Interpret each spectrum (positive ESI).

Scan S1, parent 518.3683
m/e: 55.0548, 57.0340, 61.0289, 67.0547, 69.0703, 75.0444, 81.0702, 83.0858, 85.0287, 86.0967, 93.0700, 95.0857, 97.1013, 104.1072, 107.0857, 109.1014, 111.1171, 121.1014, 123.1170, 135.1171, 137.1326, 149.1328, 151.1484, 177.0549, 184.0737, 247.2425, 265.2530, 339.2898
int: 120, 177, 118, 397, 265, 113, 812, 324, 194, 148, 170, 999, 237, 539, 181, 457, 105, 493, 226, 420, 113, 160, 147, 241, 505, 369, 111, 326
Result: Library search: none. Tentative formulas, best first: C27H52NO8+ (100% of fragment height). Under C27H52NO8+: main product ions: 339.2898 C21H39O3+, 265.2530 C18H33O+, 247.2425 C18H31+, 177.0549 C10H9O3+, 151.1484 C11H19+, 149.1328 C11H17+, 137.1326 C10H17+, 135.1171 C10H15+, 123.1170 C9H15+, 121.1014 C9H13+, 111.1171 C8H15+, 109.1014 C8H13+, 107.0857 C8H11+, 97.1013 C7H13+, 95.0857 C7H11+, 93.0700 C7H9+, 85.0287 C4H5O2+, 83.0858 C6H11+, 81.0702 C6H9+, 75.0444 C3H7O2+, 69.0703 C5H9+, 67.0547 C5H7+, 61.0289 C2H5O2+, 57.0340 C3H5O+, 55.0548 C4H7+. Observed at 5.6 min.

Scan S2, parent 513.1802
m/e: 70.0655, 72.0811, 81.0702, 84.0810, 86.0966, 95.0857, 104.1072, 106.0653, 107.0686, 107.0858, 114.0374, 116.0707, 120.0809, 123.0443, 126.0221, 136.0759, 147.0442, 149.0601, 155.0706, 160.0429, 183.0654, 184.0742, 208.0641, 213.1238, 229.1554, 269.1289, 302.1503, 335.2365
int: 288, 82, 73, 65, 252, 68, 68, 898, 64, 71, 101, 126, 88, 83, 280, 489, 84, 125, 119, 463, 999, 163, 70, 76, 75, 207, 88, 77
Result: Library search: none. No formula scored well. Fragments with one fitting formula: 155.0706 C8H11O3+, 136.0759 C8H10NO+, 123.0443 C7H7O2+, 120.0809 C8H10N+, 116.0707 C5H10NO2+, 107.0858 C8H11+, 106.0653 C7H8N+, 104.1072 C5H14NO+, 95.0857 C7H11+, 86.0966 C5H12N+, 84.0810 C5H10N+, 81.0702 C6H9+, 72.0811 C4H10N+, 70.0655 C4H8N+. Commonly read as 136.0759 (tyrosine immonium), 70.0655 (proline immonium), though other structures fit. Observed at 2.8 min.

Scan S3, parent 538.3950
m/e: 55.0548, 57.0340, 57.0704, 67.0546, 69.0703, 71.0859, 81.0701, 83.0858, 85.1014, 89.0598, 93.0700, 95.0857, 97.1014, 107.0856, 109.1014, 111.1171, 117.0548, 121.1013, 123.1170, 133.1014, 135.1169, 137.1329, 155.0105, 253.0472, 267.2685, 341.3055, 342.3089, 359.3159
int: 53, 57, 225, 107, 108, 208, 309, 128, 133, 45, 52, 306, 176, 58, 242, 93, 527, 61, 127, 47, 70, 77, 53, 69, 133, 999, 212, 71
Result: Likely the lipid MGMG 18:0 (C27H52O9, [M+NH4]+). Confidence 0.78. Observed at 6.1 min.
Fragment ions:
  55.0548: C4H7+
  57.0340: C3H5O+
  57.0704: C4H9+
  67.0546: C5H7+
  69.0703: C5H9+
  71.0859: C5H11+
  81.0701: C6H9+
  83.0858: C6H11+
  85.1014: C6H13+
  89.0598: C4H9O2+
  93.0700: C7H9+
  95.0857: C7H11+
  97.1014: C7H13+
  107.0856: C8H11+
  109.1014: C8H13+
  111.1171: C8H15+
  117.0548: C5H9O3+
  121.1013: C9H13+
  123.1170: C9H15+
  133.1014: C10H13+
  135.1169: C10H15+
  137.1329: C10H17+
  267.2685: C18H35O+
  341.3055: C21H41O3+
  359.3159: C21H43O4+

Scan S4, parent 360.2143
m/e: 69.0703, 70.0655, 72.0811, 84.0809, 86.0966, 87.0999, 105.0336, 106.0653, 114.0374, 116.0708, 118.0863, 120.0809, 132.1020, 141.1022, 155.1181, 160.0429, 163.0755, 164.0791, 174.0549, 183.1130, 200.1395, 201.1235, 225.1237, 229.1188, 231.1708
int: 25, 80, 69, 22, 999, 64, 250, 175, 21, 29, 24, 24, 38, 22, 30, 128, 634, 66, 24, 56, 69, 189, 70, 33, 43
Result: Best ion formula, uncertain: C16H30N3O6+. Another ion of the same compound would help confirm this. Confidence 0.59. Observed at 2.5 min.
Fragment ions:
  70.0655: C4H8N+
  72.0811: C4H10N+
  86.0966: C5H12N+
  105.0336: C7H5O+
  106.0653: C7H8N+
  163.0755: C10H11O2+
  183.1130: C9H15N2O2+
  200.1395: C9H18N3O2+
  201.1235: C9H17N2O3+
  225.1237: C11H17N2O3+
  231.1708: C11H23N2O3+

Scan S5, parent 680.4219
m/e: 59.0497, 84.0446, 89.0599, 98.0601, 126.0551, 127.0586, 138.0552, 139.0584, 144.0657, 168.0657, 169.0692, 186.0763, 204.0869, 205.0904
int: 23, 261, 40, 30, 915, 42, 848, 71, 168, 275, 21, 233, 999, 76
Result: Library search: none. No formula scored well. Fragments with one fitting formula: 168.0657 C8H10NO3+, 144.0657 C6H10NO3+, 138.0552 C7H8NO2+, 126.0551 C6H8NO2+, 84.0446 C4H6NO+. Commonly read as 84.0446 (glutamate or glutamine fragment), though other structures fit. Observed at 5.3 min.

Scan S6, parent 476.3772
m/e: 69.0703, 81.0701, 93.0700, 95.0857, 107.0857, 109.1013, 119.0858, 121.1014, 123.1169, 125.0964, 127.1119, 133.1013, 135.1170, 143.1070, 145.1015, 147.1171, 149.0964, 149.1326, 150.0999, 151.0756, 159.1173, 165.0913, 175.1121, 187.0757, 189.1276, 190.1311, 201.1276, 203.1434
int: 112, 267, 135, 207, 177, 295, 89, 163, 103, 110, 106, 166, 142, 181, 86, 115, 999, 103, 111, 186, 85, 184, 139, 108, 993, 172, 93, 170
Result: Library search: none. Tentative formulas, best first: C26H54NO4S+ (92% of fragment height). Under C26H54NO4S+: assigned ions: 203.1434 C14H19O+, 201.1276 C14H17O+, 189.1276 C13H17O+, 175.1121 C12H15O+, 165.0913 C10H13O2+, 159.1173 C12H15+, 151.0756 C9H11O2+, 149.1326 C11H17+, 149.0964 C10H13O+, 147.1171 C11H15+, 145.1015 C11H13+, 143.1070 C8H15O2+, 135.1170 C10H15+, 133.1013 C10H13+, 127.1119 C8H15O+, 125.0964 C8H13O+, 123.1169 C9H15+, 121.1014 C9H13+, 119.0858 C9H11+, 109.1013 C8H13+, 107.0857 C8H11+, 95.0857 C7H11+, 93.0700 C7H9+, 81.0701 C6H9+, 69.0703 C5H9+. Observed at 5.7 min.

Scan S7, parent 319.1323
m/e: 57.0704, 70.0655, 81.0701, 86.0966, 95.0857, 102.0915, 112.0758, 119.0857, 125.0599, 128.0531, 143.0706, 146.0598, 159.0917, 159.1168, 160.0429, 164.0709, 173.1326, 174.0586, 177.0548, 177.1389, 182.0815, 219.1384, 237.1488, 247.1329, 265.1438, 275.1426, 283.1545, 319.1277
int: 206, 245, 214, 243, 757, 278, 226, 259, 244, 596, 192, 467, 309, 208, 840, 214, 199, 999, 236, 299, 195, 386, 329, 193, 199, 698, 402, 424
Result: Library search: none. Tentative formulas, best first: C13H23N2O5S+ (85% of fragment height). Neutral losses: HCl to 283.1545, CO2 to 275.1426. Fragments with one fitting formula: 173.1326 C13H17+, 159.1168 C12H15+, 159.0917 C10H11N2+, 146.0598 C9H8NO+, 143.0706 C7H11O3+, 125.0599 C7H9O2+, 119.0857 C9H11+, 112.0758 C6H10NO+, 102.0915 C5H12NO+, 95.0857 C7H11+, 86.0966 C5H12N+, 81.0701 C6H9+, 70.0655 C4H8N+, 57.0704 C4H9+. Commonly read as 159.0917 (tryptophan immonium), 86.0966 (leucine or isoleucine immonium), 70.0655 (proline immonium), though other structures fit. Observed at 2.5 min.

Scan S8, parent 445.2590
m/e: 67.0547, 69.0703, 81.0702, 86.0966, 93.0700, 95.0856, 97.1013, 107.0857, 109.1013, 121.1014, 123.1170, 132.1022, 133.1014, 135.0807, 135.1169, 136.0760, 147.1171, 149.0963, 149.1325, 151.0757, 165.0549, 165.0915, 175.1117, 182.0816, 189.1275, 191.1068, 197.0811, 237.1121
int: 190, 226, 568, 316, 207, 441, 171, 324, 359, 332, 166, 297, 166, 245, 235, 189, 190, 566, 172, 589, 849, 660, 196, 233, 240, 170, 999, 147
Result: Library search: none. No formula scored well. Fragments with one fitting formula: 165.0915 C10H13O2+, 151.0757 C9H11O2+, 149.1325 C11H17+, 149.0963 C10H13O+, 147.1171 C11H15+, 136.0760 C8H10NO+, 135.1169 C10H15+, 135.0807 C9H11O+, 133.1014 C10H13+, 132.1022 C6H14NO2+, 123.1170 C9H15+, 121.1014 C9H13+, 109.1013 C8H13+, 107.0857 C8H11+, 97.1013 C7H13+, 95.0856 C7H11+, 93.0700 C7H9+, 86.0966 C5H12N+, 81.0702 C6H9+, 69.0703 C5H9+, 67.0547 C5H7+. Commonly read as 136.0760 (tyrosine immonium), 86.0966 (leucine or isoleucine immonium), though other structures fit. Observed at 5.8 min.

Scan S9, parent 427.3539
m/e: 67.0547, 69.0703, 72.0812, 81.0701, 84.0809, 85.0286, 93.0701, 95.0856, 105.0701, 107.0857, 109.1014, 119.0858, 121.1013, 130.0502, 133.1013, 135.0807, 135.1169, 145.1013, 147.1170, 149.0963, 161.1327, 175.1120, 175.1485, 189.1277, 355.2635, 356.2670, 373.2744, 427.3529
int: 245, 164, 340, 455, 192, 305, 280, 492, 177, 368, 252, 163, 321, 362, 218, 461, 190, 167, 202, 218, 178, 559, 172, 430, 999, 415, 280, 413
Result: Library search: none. No formula scored well. Fragments with one fitting formula: 161.1327 C12H17+, 149.0963 C10H13O+, 147.1170 C11H15+, 145.1013 C11H13+, 135.1169 C10H15+, 135.0807 C9H11O+, 133.1013 C10H13+, 130.0502 C5H8NO3+, 121.1013 C9H13+, 119.0858 C9H11+, 109.1014 C8H13+, 107.0857 C8H11+, 105.0701 C8H9+, 95.0856 C7H11+, 93.0701 C7H9+, 85.0286 C4H5O2+, 84.0809 C5H10N+, 81.0701 C6H9+, 72.0812 C4H10N+, 69.0703 C5H9+, 67.0547 C5H7+. Commonly read as 84.0809 (lysine or pipecolate immonium), though other structures fit. Observed at 4.2 min.

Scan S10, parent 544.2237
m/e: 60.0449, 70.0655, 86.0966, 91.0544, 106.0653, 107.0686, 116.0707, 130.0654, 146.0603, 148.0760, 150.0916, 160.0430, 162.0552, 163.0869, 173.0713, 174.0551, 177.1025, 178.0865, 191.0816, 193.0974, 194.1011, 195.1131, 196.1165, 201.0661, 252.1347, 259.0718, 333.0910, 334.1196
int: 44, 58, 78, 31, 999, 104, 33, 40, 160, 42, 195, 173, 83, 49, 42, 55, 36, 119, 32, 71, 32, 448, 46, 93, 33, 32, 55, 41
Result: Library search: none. Tentative formulas, best first: C34H30N3O4+ (91% of fragment height). Fragments with one fitting formula: 150.0916 C9H12NO+, 106.0653 C7H8N+, 86.0966 C5H12N+, 70.0655 C4H8N+. Observed at 2.8 min.

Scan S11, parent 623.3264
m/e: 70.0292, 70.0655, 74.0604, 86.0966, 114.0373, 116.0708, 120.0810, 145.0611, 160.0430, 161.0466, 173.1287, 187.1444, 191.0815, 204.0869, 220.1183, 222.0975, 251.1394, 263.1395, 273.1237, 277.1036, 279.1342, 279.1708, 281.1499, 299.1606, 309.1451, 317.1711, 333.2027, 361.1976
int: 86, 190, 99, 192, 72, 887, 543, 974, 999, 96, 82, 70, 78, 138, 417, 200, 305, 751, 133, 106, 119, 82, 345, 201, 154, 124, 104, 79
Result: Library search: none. No formula scored well. Fragments with one fitting formula: 173.1287 C8H17N2O2+, 145.0611 C5H9N2O3+, 120.0810 C8H10N+, 116.0708 C5H10NO2+, 86.0966 C5H12N+, 74.0604 C3H8NO+, 70.0655 C4H8N+, 70.0292 C3H4NO+. Commonly read as 120.0810 (phenylalanine immonium), 86.0966 (leucine or isoleucine immonium), 70.0655 (proline immonium), though other structures fit. Observed at 2.7 min.

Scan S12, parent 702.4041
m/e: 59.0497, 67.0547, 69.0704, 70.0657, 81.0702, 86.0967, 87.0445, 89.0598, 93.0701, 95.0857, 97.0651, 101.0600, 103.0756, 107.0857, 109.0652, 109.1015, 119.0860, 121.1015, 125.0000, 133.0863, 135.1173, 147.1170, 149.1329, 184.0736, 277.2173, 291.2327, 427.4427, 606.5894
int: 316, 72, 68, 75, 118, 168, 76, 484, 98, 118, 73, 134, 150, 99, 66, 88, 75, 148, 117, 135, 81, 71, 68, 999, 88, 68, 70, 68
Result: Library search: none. Tentative formulas, best first: C33H61NNaO13+ (100% of fragment height). Fragments with one fitting formula: 149.1329 C11H17+, 147.1170 C11H15+, 135.1173 C10H15+, 133.0863 C6H13O3+, 121.1015 C9H13+, 119.0860 C9H11+, 109.1015 C8H13+, 109.0652 C7H9O+, 107.0857 C8H11+, 103.0756 C5H11O2+, 101.0600 C5H9O2+, 97.0651 C6H9O+, 95.0857 C7H11+, 93.0701 C7H9+, 89.0598 C4H9O2+, 87.0445 C4H7O2+, 86.0967 C5H12N+, 81.0702 C6H9+, 70.0657 C4H8N+, 69.0704 C5H9+, 67.0547 C5H7+, 59.0497 C3H7O+. Commonly read as 89.0598 (polyethylene glycol unit), though other structures fit. Observed at 5.3 min.

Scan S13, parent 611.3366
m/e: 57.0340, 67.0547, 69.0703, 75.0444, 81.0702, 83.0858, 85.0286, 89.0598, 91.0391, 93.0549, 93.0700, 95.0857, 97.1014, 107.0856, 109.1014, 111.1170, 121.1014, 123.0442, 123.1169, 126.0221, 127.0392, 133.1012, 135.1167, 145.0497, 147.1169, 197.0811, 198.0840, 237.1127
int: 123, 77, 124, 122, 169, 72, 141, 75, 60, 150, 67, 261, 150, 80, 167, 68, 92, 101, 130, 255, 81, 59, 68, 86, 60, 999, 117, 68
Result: Best ion formula, uncertain: C31H51N2O8S+. Another ion of the same compound would help confirm this. Confidence 0.69. Observed at 5.2 min.
Fragment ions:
  57.0340: C3H5O+
  67.0547: C5H7+
  69.0703: C5H9+
  75.0444: C3H7O2+
  81.0702: C6H9+
  83.0858: C6H11+
  85.0286: C4H5O2+
  91.0391: C3H7O3+
  93.0549: C3H9O3+
  93.0700: C7H9+
  95.0857: C7H11+
  97.1014: C7H13+
  107.0856: C8H11+
  109.1014: C8H13+
  111.1170: C8H15+
  121.1014: C9H13+
  123.0442: C7H7O2+
  123.1169: C9H15+
  126.0221: C2H8NO3S+
  127.0392: C6H7O3+
  133.1012: C10H13+
  135.1167: C10H15+
  145.0497: C6H9O4+
  147.1169: C11H15+
  197.0811: C10H13O4+
  237.1127: C13H17O4+

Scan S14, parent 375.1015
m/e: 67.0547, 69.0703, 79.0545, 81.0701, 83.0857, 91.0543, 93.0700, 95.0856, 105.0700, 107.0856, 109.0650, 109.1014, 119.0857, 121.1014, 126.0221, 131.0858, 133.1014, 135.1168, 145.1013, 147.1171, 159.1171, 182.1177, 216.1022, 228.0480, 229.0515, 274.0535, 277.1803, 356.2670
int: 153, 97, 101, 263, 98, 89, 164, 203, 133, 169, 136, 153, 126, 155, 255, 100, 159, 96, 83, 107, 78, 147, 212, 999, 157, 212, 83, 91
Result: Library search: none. Tentative formulas, best first: C18H19N2O5S+ (95% of fragment height). Top candidate: [M+H]+ of C18H18N2O5S. Under C18H19N2O5S+: main product ions: 274.0535 C14H12NO3S+, 228.0480 C13H10NOS+, 216.1022 C13H14NO2+, 159.1171 C12H15+, 147.1171 C11H15+, 145.1013 C11H13+, 135.1168 C10H15+, 133.1014 C10H13+, 131.0858 C10H11+, 126.0221 C2H8NO3S+, 121.1014 C9H13+, 119.0857 C9H11+, 109.1014 C8H13+, 109.0650 C7H9O+, 107.0856 C8H11+, 105.0700 C8H9+, 95.0856 C7H11+, 93.0700 C7H9+, 91.0543 C7H7+, 83.0857 C6H11+, 81.0701 C6H9+, 79.0545 C6H7+, 69.0703 C5H9+, 67.0547 C5H7+. Observed at 3.7 min.

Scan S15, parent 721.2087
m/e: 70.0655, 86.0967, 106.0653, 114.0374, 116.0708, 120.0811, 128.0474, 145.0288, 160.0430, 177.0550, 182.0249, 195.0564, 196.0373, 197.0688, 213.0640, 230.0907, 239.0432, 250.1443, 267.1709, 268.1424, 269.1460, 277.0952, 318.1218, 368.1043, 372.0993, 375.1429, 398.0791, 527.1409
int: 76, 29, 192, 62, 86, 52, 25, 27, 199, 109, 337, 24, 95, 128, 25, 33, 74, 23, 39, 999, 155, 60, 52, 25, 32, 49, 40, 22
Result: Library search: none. No formula scored well. Fragments with one fitting formula: 120.0811 C8H10N+, 116.0708 C5H10NO2+, 106.0653 C7H8N+, 70.0655 C4H8N+. Observed at 3.2 min.

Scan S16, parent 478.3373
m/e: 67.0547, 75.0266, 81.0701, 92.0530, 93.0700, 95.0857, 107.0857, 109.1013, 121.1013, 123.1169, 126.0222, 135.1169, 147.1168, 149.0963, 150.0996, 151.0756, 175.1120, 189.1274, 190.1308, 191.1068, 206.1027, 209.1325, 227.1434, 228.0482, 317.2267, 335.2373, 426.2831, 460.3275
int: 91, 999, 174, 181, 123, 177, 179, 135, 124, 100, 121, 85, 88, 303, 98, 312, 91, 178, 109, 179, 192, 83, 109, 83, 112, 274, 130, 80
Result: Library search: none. No formula scored well. Fragments with one fitting formula: 151.0756 C9H11O2+, 149.0963 C10H13O+, 147.1168 C11H15+, 135.1169 C10H15+, 123.1169 C9H15+, 121.1013 C9H13+, 109.1013 C8H13+, 107.0857 C8H11+, 95.0857 C7H11+, 93.0700 C7H9+, 81.0701 C6H9+, 67.0547 C5H7+. Observed at 4.2 min.

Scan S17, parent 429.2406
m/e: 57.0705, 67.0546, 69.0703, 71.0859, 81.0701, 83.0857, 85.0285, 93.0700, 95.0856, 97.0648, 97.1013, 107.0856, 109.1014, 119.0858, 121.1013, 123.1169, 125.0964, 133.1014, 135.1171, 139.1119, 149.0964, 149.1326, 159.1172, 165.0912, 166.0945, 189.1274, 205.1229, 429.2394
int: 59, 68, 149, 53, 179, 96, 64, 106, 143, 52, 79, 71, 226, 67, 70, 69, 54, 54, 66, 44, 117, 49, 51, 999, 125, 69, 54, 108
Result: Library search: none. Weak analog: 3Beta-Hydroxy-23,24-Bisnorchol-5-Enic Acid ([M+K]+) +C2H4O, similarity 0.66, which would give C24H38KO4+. Tentative formulas, best first: C22H38O6P+ (91% of fragment height); C27H34NaO3+ (91% of fragment height). Top candidate: [M+H]+ of C22H37O6P. Under C22H38O6P+: main product ions: 205.1229 C13H17O2+, 189.1274 C13H17O+, 165.0912 C10H13O2+, 159.1172 C12H15+, 149.1326 C11H17+, 149.0964 C10H13O+, 139.1119 C9H15O+, 135.1171 C10H15+, 133.1014 C10H13+, 125.0964 C8H13O+, 123.1169 C9H15+, 121.1013 C9H13+, 119.0858 C9H11+, 109.1014 C8H13+, 107.0856 C8H11+, 97.1013 C7H13+, 97.0648 C6H9O+, 95.0856 C7H11+, 93.0700 C7H9+, 85.0285 C4H5O2+, 83.0857 C6H11+, 81.0701 C6H9+, 71.0859 C5H11+, 69.0703 C5H9+, 67.0546 C5H7+, 57.0705 C4H9+. Observed at 4.8 min.

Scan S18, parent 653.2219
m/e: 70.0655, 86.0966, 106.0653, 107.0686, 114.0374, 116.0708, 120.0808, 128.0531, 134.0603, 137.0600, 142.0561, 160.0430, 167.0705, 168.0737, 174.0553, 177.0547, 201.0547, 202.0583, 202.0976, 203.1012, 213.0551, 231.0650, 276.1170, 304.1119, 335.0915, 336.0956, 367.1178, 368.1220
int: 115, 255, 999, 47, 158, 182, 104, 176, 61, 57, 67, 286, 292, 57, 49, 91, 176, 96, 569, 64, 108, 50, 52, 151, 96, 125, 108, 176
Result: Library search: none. No formula scored well. Fragments with one fitting formula: 167.0705 C9H11O3+, 137.0600 C8H9O2+, 120.0808 C8H10N+, 116.0708 C5H10NO2+, 106.0653 C7H8N+, 86.0966 C5H12N+, 70.0655 C4H8N+. Commonly read as 86.0966 (leucine or isoleucine immonium), though other structures fit. Observed at 3.4 min.

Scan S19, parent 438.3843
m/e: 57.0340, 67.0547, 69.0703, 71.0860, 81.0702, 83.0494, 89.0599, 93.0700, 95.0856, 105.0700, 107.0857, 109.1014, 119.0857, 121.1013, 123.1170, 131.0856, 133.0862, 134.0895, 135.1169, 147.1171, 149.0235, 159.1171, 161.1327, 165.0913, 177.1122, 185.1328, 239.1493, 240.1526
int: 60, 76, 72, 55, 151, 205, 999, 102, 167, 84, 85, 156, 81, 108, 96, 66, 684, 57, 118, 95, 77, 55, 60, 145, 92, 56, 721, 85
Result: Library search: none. No formula scored well. Fragments with one fitting formula: 165.0913 C10H13O2+, 161.1327 C12H17+, 159.1171 C12H15+, 147.1171 C11H15+, 135.1169 C10H15+, 133.0862 C6H13O3+, 131.0856 C10H11+, 123.1170 C9H15+, 121.1013 C9H13+, 119.0857 C9H11+, 109.1014 C8H13+, 107.0857 C8H11+, 105.0700 C8H9+, 95.0856 C7H11+, 93.0700 C7H9+, 89.0599 C4H9O2+, 83.0494 C5H7O+, 81.0702 C6H9+, 71.0860 C5H11+, 69.0703 C5H9+, 67.0547 C5H7+, 57.0340 C3H5O+. Commonly read as 133.0862 (polyethylene glycol unit), 89.0599 (polyethylene glycol unit), though other structures fit. Observed at 6.3 min.

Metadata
Organism or sample type: Mus musculus
Acquired on: Q Exactive
Preparation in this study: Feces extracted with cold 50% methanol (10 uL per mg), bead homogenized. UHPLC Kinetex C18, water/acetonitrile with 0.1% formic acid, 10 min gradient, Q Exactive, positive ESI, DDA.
Method: C18 positive mode DDA Q Exactive
Material: feces
Dataset: Maternal Infant Mouse Antibiotics
Keywords: antibiotics, milk
